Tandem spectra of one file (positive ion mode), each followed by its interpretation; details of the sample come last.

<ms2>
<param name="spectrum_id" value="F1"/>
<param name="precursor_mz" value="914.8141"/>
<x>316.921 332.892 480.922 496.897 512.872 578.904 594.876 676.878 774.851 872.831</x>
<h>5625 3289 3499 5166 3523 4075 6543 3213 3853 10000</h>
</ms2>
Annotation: Best ion formula, uncertain: C58H108NO6+. A better scan would help confirm this. Much of the strong signal is not assigned to this ion. tR 0.4 min.

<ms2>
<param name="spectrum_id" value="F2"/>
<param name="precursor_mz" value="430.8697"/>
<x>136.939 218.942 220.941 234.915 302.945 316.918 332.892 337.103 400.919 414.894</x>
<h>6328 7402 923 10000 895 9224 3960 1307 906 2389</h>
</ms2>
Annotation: Reads as inorganic or metal-containing ion. tR 0.5 min.

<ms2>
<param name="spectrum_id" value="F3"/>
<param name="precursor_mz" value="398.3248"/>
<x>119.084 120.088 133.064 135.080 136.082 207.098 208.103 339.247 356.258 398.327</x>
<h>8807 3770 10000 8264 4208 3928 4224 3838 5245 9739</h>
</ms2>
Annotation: Best ion formula, uncertain: C23H44NO4+. tR 1.3 min.

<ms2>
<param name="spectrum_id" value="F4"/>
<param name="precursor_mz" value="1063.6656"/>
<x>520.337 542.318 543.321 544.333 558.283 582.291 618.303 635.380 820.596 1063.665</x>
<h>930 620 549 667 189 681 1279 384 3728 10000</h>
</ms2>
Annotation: Best ion formula, uncertain: C52H100N2NaO14P2+. The selected precursor is its M+2 isotope peak. tR 1.4 min.

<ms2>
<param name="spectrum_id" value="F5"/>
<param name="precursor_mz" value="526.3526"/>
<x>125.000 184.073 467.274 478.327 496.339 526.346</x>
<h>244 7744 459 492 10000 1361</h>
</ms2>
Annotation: Candidate ion formulas, none certain: C25H53NO8P+, score 0.14. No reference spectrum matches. tR 1.5 min.

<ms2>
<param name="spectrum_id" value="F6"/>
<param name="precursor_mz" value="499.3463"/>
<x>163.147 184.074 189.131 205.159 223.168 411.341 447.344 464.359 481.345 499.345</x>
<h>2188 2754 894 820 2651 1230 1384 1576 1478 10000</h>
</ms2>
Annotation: No formula scored well. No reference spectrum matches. tR 1.6 min.

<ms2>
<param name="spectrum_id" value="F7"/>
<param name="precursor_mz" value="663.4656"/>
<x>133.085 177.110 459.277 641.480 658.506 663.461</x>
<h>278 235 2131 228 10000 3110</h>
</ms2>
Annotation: Best ion formula, uncertain: C33H68NaO11+. This ion alone may not settle the call. Much of the strong signal is not assigned to this ion. tR 1.9 min.

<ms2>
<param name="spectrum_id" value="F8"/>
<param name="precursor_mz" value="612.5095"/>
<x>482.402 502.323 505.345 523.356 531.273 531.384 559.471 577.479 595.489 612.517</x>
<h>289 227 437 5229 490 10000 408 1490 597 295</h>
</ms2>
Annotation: Best ion formula, uncertain: C36H68NO6+. The selected precursor is its M+2 isotope peak. tR 2.0 min.

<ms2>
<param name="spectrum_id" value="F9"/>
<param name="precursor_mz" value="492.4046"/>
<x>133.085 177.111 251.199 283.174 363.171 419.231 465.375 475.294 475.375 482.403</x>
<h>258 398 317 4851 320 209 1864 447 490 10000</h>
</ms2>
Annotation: Best ion formula, uncertain: C30H54NO4+. The call may need more than this one scan. Much of the strong signal is not assigned to this ion. tR 2.2 min.

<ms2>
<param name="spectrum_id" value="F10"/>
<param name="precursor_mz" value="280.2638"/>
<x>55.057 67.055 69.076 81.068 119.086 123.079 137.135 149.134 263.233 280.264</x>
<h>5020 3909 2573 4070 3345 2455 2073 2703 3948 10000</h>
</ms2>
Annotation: Ion formula C18H34NO+; adduct and structure open. tR 2.2 min.

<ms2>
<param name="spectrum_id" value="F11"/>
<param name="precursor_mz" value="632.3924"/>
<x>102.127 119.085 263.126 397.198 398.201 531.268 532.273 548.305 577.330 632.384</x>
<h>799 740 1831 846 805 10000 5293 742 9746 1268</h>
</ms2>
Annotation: By mass alone: 119.085 C9H11+, 102.127 C6H16N+. No formula scored well. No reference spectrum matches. tR 2.2 min.

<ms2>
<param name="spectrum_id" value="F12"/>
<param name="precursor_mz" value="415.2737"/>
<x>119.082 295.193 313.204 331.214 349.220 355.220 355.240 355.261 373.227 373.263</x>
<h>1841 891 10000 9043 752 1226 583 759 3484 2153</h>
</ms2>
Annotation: Neutral losses: C2H2O to 373.263, C3H6 to 373.227. No formula scored well. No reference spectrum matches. tR 2.3 min.

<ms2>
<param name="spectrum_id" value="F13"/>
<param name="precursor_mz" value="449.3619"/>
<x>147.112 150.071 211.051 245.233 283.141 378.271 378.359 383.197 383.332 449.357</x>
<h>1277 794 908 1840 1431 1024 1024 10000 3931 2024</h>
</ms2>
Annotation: By mass alone: 147.112 C6H15N2O2+. No formula scored well. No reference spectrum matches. tR 2.3 min.

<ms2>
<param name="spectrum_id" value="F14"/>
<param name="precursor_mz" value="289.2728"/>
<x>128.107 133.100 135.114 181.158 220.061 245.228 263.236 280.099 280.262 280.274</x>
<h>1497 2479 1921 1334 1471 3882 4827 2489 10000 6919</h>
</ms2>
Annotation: No formula scored well. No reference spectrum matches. tR 2.4 min.

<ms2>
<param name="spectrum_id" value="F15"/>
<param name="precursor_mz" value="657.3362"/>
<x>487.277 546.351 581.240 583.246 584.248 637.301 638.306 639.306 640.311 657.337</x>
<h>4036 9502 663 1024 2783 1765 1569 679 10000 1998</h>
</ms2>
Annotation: Neutral losses: NH3 to 640.311. Candidate ion formulas, none certain: C39H44F3N4O2+, score 0.11. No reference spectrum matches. tR 2.6 min.

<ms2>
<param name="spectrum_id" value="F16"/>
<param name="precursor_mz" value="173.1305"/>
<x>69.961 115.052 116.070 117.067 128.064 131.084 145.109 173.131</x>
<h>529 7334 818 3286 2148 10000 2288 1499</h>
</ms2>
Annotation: Neutral losses: C3H6 to 131.084, C4H8 to 117.067. No formula scored well. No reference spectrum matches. tR 3.1 min.

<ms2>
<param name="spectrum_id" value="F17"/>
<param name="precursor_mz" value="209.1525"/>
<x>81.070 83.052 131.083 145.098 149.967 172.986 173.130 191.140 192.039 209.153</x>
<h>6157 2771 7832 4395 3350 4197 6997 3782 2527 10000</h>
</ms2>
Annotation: Best ion formula, uncertain: C13H21O2+. Much of the strong signal is not assigned to this ion. tR 3.1 min.

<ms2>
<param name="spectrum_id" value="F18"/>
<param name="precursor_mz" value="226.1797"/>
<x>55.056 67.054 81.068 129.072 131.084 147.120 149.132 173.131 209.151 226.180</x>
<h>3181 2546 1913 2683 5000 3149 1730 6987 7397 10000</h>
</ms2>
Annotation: Best ion formula, uncertain: C13H24NO2+. This ion alone may not settle the call. tR 3.1 min.

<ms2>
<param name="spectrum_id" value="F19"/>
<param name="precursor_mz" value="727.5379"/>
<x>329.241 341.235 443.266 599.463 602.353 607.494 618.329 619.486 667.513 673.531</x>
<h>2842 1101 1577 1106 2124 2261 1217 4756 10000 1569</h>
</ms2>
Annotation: Candidate ion formulas, none certain: C40H76N2O7P+, score 0.16. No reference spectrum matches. tR 3.2 min.

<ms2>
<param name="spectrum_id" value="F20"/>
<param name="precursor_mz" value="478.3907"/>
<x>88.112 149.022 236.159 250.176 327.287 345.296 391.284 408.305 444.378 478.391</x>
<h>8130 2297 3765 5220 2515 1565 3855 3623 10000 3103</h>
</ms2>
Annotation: Best ion formula, uncertain: C29H52NO4+. A better scan would help confirm this. Much of the strong signal is not assigned to this ion. tR 3.4 min.

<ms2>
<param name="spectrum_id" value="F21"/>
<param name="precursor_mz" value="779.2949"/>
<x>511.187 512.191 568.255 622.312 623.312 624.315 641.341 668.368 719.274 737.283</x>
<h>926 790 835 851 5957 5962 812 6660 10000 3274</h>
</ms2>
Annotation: Neutral losses: C2H2O to 737.283, C2H4O2 to 719.274. No formula scored well. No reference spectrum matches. tR 4.8 min.

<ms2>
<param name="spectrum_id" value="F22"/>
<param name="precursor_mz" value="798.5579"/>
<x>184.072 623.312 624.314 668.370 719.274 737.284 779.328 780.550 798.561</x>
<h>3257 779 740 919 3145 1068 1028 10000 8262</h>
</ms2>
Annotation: Ion C44H81NO9P+, likely [M+H]+ of C44H80NO9P; structure open. Likely class: Glycerophospholipids. A better scan would help confirm this. tR 4.8 min.
Fragment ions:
  798.561 precursor
  780.550 C44H79NO8P+ (H2O lost)
  184.072 C5H15NO4P+

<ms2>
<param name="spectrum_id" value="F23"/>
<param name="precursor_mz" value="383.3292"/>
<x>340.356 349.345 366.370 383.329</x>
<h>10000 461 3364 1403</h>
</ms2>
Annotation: Best ion formula, uncertain: C27H43O+. Possibly formed in the source. Much of the strong signal is not assigned to this ion. tR 5.4 min.

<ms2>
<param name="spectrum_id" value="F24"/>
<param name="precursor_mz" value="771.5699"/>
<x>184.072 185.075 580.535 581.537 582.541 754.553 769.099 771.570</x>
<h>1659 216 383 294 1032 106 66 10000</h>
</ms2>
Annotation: Best ion formula, uncertain: C43H81NO8P+. The selected precursor is its M+1 isotope peak. tR 6.3 min.

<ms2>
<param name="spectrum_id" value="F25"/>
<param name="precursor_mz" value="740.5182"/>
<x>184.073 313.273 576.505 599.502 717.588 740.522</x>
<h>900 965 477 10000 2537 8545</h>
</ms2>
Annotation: Best ion formula, uncertain: C41H75NO8P+. tR 6.5 min.
Fragment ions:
  740.522 precursor
  599.502 C39H67O4+
  313.273 C19H37O3+
  184.073 C5H15NO4P+

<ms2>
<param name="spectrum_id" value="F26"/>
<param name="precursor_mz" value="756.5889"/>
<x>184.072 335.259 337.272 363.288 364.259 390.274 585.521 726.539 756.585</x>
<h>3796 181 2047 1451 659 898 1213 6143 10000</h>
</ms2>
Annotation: Best ion formula, uncertain: C43H83NO7P+. Likely class: Glycerophospholipids. tR 7.0 min.
Fragment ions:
  756.585 precursor
  726.539 C41H77NO7P+ (C2H6 lost)
  585.521 C39H69O3+
  390.274 C20H41NO4P+
  364.259 C18H39NO4P+
  363.288 C23H39O3+
  337.272 C21H37O3+
  184.072 C5H15NO4P+

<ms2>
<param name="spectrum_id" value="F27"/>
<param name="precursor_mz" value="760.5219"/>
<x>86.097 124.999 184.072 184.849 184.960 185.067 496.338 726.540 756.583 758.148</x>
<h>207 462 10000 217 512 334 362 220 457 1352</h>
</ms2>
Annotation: Best ion formula, uncertain: C42H76NNaO7P+. Likely class: Glycerophospholipids. This ion alone may not settle the call. tR 7.0 min.
Fragment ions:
  184.960 C4H3NaO5P+

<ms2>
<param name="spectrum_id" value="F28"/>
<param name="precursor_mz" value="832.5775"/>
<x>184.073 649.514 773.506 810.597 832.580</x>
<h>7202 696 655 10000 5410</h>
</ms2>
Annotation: Best ion formula, uncertain: C48H83NO8P+. A better scan would help confirm this. tR 7.1 min.

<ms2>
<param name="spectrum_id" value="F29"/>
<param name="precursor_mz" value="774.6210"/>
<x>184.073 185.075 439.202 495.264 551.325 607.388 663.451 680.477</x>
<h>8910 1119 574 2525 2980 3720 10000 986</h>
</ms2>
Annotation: Best ion formula, uncertain: C44H87NO7P+. The selected precursor is its M+2 isotope peak. tR 7.6 min.

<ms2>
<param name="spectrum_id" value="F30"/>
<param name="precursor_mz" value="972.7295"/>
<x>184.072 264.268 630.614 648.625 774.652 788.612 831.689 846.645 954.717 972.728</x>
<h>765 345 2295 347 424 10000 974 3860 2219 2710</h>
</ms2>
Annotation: Ion formula C54H102NO13+; adduct and structure open. A better scan would help confirm this. tR 7.7 min.

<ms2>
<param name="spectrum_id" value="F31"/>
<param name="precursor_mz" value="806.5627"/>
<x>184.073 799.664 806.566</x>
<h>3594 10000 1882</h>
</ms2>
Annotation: Best ion formula, uncertain: C44H82NNaO8P+. This ion alone may not settle the call. Much of the strong signal is not assigned to this ion. tR 7.8 min.

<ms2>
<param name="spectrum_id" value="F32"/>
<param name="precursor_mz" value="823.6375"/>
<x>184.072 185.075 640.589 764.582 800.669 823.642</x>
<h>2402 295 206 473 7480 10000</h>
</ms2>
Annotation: Best ion formula, uncertain: C48H89NO7P+. The selected precursor is its M+1 isotope peak. tR 7.8 min.

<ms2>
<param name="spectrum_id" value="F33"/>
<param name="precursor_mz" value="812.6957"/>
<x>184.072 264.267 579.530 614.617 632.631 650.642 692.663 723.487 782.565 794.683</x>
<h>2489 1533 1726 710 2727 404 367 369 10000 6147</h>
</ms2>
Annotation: Ion formula C48H94NO8+; adduct and structure open. Likely class: Sphingolipids. tR 8.5 min.
Fragment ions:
  794.683 C48H92NO7+ (H2O lost)
  650.642 C42H84NO3+
  632.631 C42H82NO2+
  579.530 C37H71O4+
  264.267 C18H34N+
  184.072 C9H12O4+•

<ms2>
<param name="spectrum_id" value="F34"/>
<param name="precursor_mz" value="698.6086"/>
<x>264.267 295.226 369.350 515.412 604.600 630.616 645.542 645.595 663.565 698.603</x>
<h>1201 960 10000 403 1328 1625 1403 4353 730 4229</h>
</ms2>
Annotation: Ion C45H80NO4+, likely [M+NH4]+ of C45H76O4; structure open. Likely class: Steroids and steroid derivatives. tR 8.5 min.
Fragment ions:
  698.603 precursor
  369.350 C27H45+
  295.226 C18H31O3+
  264.267 C18H34N+

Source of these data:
Organism or sample type: Homo sapiens
Sample metadata: material: plasma
Data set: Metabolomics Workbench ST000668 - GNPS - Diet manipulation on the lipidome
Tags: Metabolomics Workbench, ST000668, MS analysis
